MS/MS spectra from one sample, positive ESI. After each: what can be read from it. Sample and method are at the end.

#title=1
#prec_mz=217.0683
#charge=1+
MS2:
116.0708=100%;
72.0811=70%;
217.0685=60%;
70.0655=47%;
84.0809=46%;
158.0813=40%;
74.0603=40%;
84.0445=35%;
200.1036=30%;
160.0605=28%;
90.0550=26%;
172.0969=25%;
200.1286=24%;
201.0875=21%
Low-mass fragments fit 160.0605 C6H10NO4+, 84.0445 C4H6NO+, 74.0603 C3H8NO+, 70.0655 C4H8N+. Often a marker: 84.0445 (glutamate or glutamine fragment), 70.0655 (proline immonium); isomers are possible. No formula scored well. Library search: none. Observed at 17 s.

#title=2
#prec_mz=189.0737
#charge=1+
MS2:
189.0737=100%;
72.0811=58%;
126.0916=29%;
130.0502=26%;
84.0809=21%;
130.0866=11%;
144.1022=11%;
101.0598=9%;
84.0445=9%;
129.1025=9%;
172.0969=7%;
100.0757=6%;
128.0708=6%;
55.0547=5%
Low-mass fragments fit 130.0502 C5H8NO3+, 84.0809 C5H10N+, 84.0445 C4H6NO+. Often a marker: 84.0809 (lysine or pipecolate immonium); isomers are possible. No formula scored well. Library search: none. Observed at 18 s.

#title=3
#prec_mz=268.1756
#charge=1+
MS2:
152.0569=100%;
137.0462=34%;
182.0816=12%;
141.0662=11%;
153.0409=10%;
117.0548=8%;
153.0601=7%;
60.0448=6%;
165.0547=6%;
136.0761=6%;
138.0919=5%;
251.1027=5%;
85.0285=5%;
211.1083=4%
Tentative composition C11H26NO6+. This ion alone may not settle the call. Much of the strong signal is not assigned to this ion. Observed at 25 s.

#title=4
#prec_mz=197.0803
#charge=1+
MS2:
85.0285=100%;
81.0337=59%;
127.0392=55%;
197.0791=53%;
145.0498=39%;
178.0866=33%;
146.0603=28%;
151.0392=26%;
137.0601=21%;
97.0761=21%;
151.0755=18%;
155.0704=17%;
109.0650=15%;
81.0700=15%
Losses from the precursor: C2H2O to 155.0704, CH2O2 to 151.0755, C2H6O to 151.0392, C2H4O2 to 137.0601. Low-mass fragments fit 155.0704 C8H11O3+, 151.0755 C9H11O2+, 145.0498 C6H9O4+, 137.0601 C8H9O2+, 127.0392 C6H7O3+, 109.0650 C7H9O+, 85.0285 C4H5O2+, 81.0700 C6H9+, 81.0337 C5H5O+. No formula scored well. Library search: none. Observed at 30 s.

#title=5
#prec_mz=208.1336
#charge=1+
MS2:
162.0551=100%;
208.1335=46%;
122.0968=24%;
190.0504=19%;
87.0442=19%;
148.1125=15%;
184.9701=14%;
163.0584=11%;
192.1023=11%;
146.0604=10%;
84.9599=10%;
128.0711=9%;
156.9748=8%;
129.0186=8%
Composition C12H18NO2+; not identified further. A better scan would help confirm this. Much of the strong signal is not assigned to this ion. Observed at 45 s.

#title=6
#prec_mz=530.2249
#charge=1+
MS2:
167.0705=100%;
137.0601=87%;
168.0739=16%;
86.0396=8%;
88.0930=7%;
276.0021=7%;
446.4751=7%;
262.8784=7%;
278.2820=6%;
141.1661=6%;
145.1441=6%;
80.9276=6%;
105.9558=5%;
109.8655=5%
Low-mass fragments fit 167.0705 C9H11O3+, 137.0601 C8H9O2+. No formula scored well. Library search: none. Observed at 65 s.

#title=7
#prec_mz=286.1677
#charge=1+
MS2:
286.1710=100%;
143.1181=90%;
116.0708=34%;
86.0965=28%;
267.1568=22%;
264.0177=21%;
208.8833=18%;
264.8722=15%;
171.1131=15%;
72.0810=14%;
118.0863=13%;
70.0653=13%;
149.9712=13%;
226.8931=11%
Low-mass fragments fit 143.1181 C7H15N2O+, 86.0965 C5H12N+, 72.0810 C4H10N+, 70.0653 C4H8N+. Often a marker: 86.0965 (leucine or isoleucine immonium); isomers are possible. No formula scored well. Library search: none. Observed at 115 s.

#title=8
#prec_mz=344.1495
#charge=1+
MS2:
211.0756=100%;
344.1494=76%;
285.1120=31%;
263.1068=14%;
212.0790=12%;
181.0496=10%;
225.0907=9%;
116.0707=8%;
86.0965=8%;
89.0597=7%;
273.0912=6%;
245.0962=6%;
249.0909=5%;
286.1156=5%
Tentative composition C19H22NO5+. Observed at 116 s.
Peak assignments: 344.1494 C19H22NO5+ (precursor); 285.1120 C17H17O4+ (C2H5NO lost); 273.0912 C19H13O2+ (H9NO3 lost); 263.1068 C18H15O2+ (CH7NO3 lost); 249.0909 C17H13O2+ (C2H9NO3 lost); 245.0962 C18H13O+ (CH9NO4 lost); 225.0907 C15H13O2+; 211.0756 C14H11O2+; 181.0496 C9H9O4+; 116.0707 C5H10NO2+; 86.0965 C5H12N+

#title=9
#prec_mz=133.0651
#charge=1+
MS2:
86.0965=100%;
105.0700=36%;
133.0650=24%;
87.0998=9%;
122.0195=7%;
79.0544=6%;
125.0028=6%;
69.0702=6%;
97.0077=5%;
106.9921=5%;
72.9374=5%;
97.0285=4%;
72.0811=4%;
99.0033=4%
Losses from the precursor: CO to 105.0700. Low-mass fragments fit 105.0700 C8H9+, 86.0965 C5H12N+, 79.0544 C6H7+, 69.0702 C5H9+. Often a marker: 86.0965 (leucine or isoleucine immonium); isomers are possible. No formula scored well. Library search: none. Observed at 144 s.

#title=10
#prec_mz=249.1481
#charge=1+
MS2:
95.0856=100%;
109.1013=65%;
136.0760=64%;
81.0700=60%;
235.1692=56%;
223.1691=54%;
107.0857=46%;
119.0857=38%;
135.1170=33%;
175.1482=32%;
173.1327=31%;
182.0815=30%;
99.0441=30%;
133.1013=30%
Tentative composition C15H21O3+. Observed at 152 s.
Peak assignments: 175.1482 C13H19+ (C2H2O3 lost); 173.1327 C13H17+ (C2H4O3 lost); 135.1170 C10H15+; 133.1013 C10H13+; 119.0857 C9H11+; 109.1013 C8H13+; 107.0857 C8H11+; 99.0441 C5H7O2+; 95.0856 C7H11+; 81.0700 C6H9+

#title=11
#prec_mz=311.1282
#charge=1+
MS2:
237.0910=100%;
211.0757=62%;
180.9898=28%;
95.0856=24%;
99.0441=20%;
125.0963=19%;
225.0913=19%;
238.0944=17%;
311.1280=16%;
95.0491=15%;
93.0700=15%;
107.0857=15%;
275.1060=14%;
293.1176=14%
Composition C19H19O4+; not identified further. A better scan would help confirm this. Observed at 181 s.
Peak assignments: 311.1280 C19H19O4+ (precursor); 293.1176 C19H17O3+ (H2O lost); 237.0910 C16H13O2+ (C3H6O2 lost); 225.0913 C15H13O2+ (C4H6O2 lost); 211.0757 C14H11O2+; 125.0963 C8H13O+; 107.0857 C8H11+; 99.0441 C5H7O2+; 95.0856 C7H11+; 95.0491 C6H7O+; 93.0700 C7H9+

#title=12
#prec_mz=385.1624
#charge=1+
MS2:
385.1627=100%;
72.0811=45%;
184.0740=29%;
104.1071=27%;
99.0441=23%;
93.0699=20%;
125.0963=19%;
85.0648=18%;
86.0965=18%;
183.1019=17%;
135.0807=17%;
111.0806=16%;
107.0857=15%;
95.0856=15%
Low-mass fragments fit 135.0807 C9H11O+, 125.0963 C8H13O+, 111.0806 C7H11O+, 107.0857 C8H11+, 104.1071 C5H14NO+, 99.0441 C5H7O2+, 95.0856 C7H11+, 93.0699 C7H9+, 86.0965 C5H12N+, 85.0648 C5H9O+, 72.0811 C4H10N+. Often a marker: 104.1071 (choline); isomers are possible. No formula scored well. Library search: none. Observed at 202 s.

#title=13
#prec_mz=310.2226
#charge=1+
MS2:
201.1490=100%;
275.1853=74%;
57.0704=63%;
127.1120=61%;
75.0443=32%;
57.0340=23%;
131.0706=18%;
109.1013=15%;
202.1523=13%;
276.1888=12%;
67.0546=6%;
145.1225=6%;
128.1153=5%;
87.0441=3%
Tentatively [3-(2,3-dihydroxypropoxy)-2-hydroxypropyl] octanoate, CCCCCCCC(=O)OCC(O)COCC(O)CO or a related isomer (C14H28O6, [M+NH4]+). Likely class: Glycerolipids. Observed at 232 s.
Ranked candidates for C14H28O6 [M+NH4]+: [3-(2,3-dihydroxypropoxy)-2-hydroxypropyl] octanoate, CCCCCCCC(=O)OCC(O)COCC(O)CO (0.42); [1-(2,3-dihydroxypropoxy)-3-hydroxypropan-2-yl] octanoate, CCCCCCCC(=O)OC(CO)COCC(O)CO (0.04); [2-(2,3-dihydroxypropoxy)-3-hydroxypropyl] octanoate, CCCCCCCC(=O)OCC(CO)OCC(O)CO (0.03); other (0.51)
Peak assignments: 275.1853 C14H27O5+ (H2O + NH3 lost); 201.1490 C11H21O3+; 145.1225 C8H17O2+; 131.0706 C6H11O3+; 127.1120 C8H15O+; 109.1013 C8H13+; 75.0443 C3H7O2+; 67.0546 C5H7+; 57.0704 C4H9+; 57.0340 C3H5O+

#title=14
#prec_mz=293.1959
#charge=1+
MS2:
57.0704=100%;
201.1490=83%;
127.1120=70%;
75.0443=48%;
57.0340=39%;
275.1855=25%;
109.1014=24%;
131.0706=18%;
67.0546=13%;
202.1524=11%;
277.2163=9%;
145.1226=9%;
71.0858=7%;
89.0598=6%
Tentatively [3-(2,3-dihydroxypropoxy)-2-hydroxypropyl] octanoate, CCCCCCCC(=O)OCC(O)COCC(O)CO or a related isomer (C14H28O6, [M+H]+). Likely class: Glycerolipids. Observed at 232 s.
Ranked candidates for C14H28O6 [M+H]+: [3-(2,3-dihydroxypropoxy)-2-hydroxypropyl] octanoate, CCCCCCCC(=O)OCC(O)COCC(O)CO (0.38); [2-(2,3-dihydroxypropoxy)-3-hydroxypropyl] octanoate, CCCCCCCC(=O)OCC(CO)OCC(O)CO (0.06); other (0.56)
Peak assignments: 275.1855 C14H27O5+ (H2O lost); 201.1490 C11H21O3+ (C3H8O3 lost); 145.1226 C8H17O2+; 131.0706 C6H11O3+; 127.1120 C8H15O+; 109.1014 C8H13+; 89.0598 C4H9O2+; 75.0443 C3H7O2+; 71.0858 C5H11+; 67.0546 C5H7+; 57.0704 C4H9+; 57.0340 C3H5O+

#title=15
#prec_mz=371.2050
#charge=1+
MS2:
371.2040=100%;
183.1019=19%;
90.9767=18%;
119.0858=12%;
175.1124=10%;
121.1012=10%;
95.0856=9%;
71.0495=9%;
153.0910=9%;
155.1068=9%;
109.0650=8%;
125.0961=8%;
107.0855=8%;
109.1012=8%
Low-mass fragments fit 155.1068 C9H15O2+, 125.0961 C8H13O+, 121.1012 C9H13+, 119.0858 C9H11+, 109.1012 C8H13+, 109.0650 C7H9O+, 107.0855 C8H11+, 95.0856 C7H11+, 71.0495 C4H7O+. No formula scored well. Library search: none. Observed at 242 s.

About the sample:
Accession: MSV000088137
